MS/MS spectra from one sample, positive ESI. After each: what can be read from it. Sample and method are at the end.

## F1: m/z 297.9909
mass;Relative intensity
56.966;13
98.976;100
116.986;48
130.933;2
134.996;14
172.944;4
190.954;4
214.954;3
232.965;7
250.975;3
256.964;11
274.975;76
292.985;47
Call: Likely inorganic or metal-containing ion. (p = 0.80). Energy setting: 27.5.

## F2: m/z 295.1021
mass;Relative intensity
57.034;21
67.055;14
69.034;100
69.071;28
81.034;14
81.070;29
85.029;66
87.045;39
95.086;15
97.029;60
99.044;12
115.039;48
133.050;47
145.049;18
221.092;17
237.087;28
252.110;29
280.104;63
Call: Mass differences fit C6H10O5 to 133.050, C6H12O6 to 115.039. By mass alone: 115.039 C5H7O3+, 99.044 C5H7O2+, 97.029 C5H5O2+, 95.086 C7H11+, 87.045 C4H7O2+, 85.029 C4H5O2+, 81.070 C6H9+, 81.034 C5H5O+, 69.071 C5H9+, 69.034 C4H5O+, 67.055 C5H7+, 57.034 C3H5O+. No formula scored well. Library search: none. Energy setting: 27.5.

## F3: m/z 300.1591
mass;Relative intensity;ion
58.066;100;C3H8N+ dimethyliminium
70.066;5;C4H8N+
107.049;29;C7H7O+ hydroxybenzyl
121.029;2;
121.065;5;C8H9O+
123.044;3;
137.059;4;
138.055;2;
143.049;4;
145.065;3;
161.060;9;C10H9O2+
255.101;6;C16H15O3+
257.118;4;C16H17O3+
284.091;17;
285.099;10;
300.160;99;C18H22NO3+ precursor
Call: Likely C[N+]1(C)CCc2cc(O)c(O)cc2C1Cc1ccc(O)cc1 (C18H22NO3, [M]+). (p = 0.73). Energy setting: 27.5.
Chance of each structure for C18H22NO3 [M]+: C[N+]1(C)CCc2cc(O)c(O)cc2C1Cc1ccc(O)cc1 73% | something else 27%

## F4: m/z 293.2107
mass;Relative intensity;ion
55.055;17;C4H7+
67.055;31;C5H7+
69.071;21;C5H9+
79.055;32;C6H7+
81.070;43;C6H9+
91.055;23;C7H7+
93.070;26;C7H9+
95.086;20;C7H11+
105.070;26;C8H9+
107.086;29;C8H11+
119.086;17;C9H11+
235.075;26;
247.075;33;
262.099;38;
263.070;27;
275.200;100;C18H27O2+
278.093;40;
293.210;26;C18H29O3+ precursor
Call: Likely formula C18H28O3 ([M+H]+, ion C18H29O3+). (p = 0.80). Energy setting: 27.5.

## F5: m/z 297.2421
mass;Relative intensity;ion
55.055;81;C4H7+
57.034;53;C3H5O+
57.071;35;C4H9+
67.055;57;C5H7+
69.071;96;C5H9+
79.055;44;C6H7+
81.070;59;C6H9+
83.086;64;C6H11+
93.070;49;C7H9+
95.086;40;C7H11+
97.065;41;C6H9O+
97.102;32;C7H13+
107.086;42;C8H11+
121.101;56;C9H13+
129.055;31;C6H9O3+
135.117;39;C10H15+
205.195;29;C15H25+
297.242;100;C18H33O3+ precursor
Call: Tentatively the lipid MG 15:1 (C18H34O4, [M+H-H2O]+). (p = 0.54). Energy setting: 27.5.

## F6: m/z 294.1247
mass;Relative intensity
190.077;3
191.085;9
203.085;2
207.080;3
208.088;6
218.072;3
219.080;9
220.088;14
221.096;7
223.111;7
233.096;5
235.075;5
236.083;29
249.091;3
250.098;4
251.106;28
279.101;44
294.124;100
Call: Candidate ion formulas, none certain: C17H16N3O2+ (score 0.21, explains 100%). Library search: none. Energy setting: 27.5.

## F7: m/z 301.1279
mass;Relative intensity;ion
61.029;13;C2H5O2+
69.034;24;C4H5O+
81.034;12;C5H5O+
85.029;100;C4H5O2+
95.049;19;C6H7O+
97.029;33;C5H5O2+
112.076;12;
121.065;83;C8H9O+
127.039;18;C6H7O3+
140.070;29;
145.050;23;C6H9O4+
145.065;12;C10H9O+
157.065;12;C11H9O+
159.080;22;C11H11O+
175.075;18;C11H11O2+
182.081;19;
187.075;48;C12H11O2+
205.086;18;C12H13O3+
Call: Likely Salidroside, OCC1OC(OCCc2ccc(O)cc2)C(O)C(O)C1O or a close isomer (C14H20O7, [M+H]+). (p = 0.73). Energy setting: 27.5.
Chance of each structure for C14H20O7 [M+H]+: Salidroside, OCC1OC(OCCc2ccc(O)cc2)C(O)C(O)C1O 12% | something else 88%

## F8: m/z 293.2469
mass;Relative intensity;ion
55.055;22;C4H7+
67.055;90;C5H7+
69.071;14;C5H9+
79.055;29;C6H7+
81.070;100;C6H9+
83.086;12;C6H11+
91.055;15;C7H7+
93.070;21;C7H9+
95.050;20;C6H7O+
95.086;71;C7H11+
105.070;12;C8H9+
107.086;24;C8H11+
109.101;31;C8H13+
121.101;14;C9H13+
123.117;19;C9H15+
131.085;10;C10H11+
149.096;13;C10H13O+
275.200;26;
Call: Tentatively the lipid FA 18:3 methyl ester (C19H32O2, [M+H]+). (p = 0.58). Energy setting: 27.5.

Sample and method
Organism listed for the study: Aconitum carmichaelii
Mass spectrometer: Q Exactive
Study: Reference metabolome of Aconitum carmichaelii, several tissues, redundant spectra removed
